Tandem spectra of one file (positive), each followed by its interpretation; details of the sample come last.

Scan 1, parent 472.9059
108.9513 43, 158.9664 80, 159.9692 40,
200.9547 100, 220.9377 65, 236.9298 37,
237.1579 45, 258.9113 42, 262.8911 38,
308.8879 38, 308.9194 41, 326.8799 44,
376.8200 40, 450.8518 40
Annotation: Reads as inorganic or metal-containing ion. Confidence 0.65. Retention time: 794 s.

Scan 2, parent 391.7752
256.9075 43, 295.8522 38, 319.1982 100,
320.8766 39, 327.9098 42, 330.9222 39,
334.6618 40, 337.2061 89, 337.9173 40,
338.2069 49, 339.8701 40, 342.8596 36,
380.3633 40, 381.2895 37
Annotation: Reads as inorganic or metal-containing ion. Confidence 0.65. Retention time: 799 s.

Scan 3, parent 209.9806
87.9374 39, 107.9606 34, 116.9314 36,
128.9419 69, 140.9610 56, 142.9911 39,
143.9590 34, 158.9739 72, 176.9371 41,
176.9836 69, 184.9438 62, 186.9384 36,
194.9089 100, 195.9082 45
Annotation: Reads as inorganic or metal-containing ion. Confidence 0.65. Retention time: 807 s.

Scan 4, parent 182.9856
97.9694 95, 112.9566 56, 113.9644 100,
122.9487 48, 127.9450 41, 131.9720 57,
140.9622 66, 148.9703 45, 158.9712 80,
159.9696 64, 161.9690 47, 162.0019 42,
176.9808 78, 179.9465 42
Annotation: Reads as inorganic or metal-containing ion. Confidence 0.65. Retention time: 808 s.

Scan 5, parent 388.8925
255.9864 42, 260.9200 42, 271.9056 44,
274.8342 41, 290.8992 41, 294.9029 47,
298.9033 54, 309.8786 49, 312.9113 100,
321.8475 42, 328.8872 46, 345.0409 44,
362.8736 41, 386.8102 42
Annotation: Reads as inorganic or metal-containing ion. Confidence 0.65. Retention time: 808 s.

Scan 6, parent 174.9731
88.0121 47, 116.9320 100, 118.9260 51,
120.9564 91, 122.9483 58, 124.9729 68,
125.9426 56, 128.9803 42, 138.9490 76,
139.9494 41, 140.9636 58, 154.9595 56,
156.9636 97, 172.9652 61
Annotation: Reads as inorganic or metal-containing ion. Confidence 0.65. Retention time: 813 s.

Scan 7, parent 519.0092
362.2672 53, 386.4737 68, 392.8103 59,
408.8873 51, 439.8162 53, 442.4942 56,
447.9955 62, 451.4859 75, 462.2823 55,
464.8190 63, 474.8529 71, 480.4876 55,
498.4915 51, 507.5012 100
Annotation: Reads as inorganic or metal-containing ion. Confidence 0.65. Retention time: 813 s.

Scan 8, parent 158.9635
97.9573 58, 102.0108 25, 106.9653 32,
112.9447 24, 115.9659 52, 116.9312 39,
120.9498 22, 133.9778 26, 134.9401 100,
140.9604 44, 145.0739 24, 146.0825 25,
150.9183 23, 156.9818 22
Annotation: Reads as inorganic or metal-containing ion. Confidence 0.65. Retention time: 830 s.

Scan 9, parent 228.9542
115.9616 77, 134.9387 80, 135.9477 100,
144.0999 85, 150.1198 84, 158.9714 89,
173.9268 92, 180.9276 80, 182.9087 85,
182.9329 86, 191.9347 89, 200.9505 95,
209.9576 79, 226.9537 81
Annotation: Reads as inorganic or metal-containing ion. Confidence 0.65. Retention time: 838 s.

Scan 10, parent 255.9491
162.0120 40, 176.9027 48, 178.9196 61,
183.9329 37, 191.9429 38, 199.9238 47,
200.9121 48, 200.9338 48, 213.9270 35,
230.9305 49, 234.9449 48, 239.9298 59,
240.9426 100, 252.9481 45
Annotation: Reads as inorganic or metal-containing ion. Confidence 0.65. Retention time: 840 s.

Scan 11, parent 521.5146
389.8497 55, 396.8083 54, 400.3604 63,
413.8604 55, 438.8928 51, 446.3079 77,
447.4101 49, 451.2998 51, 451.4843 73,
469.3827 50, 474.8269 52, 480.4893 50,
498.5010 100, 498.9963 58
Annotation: Reads as inorganic or metal-containing ion. Confidence 0.65. Retention time: 841 s.

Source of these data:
Sample origin: Homo sapiens
Acquired on: maXis
Study design: Mucus samples from cystic fibrosis patients (paired lung and sinus), non-CF sinusitis patients and healthy controls were profiled by LC-MS/MS. The design allows comparing sample site (lung vs sinus) within patients.
Preparation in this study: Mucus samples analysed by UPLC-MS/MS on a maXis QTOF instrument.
Material: sinus mucus
Dataset: CF sinusitis samples
Tags: cystic fibrosis, sinusitis, sputum
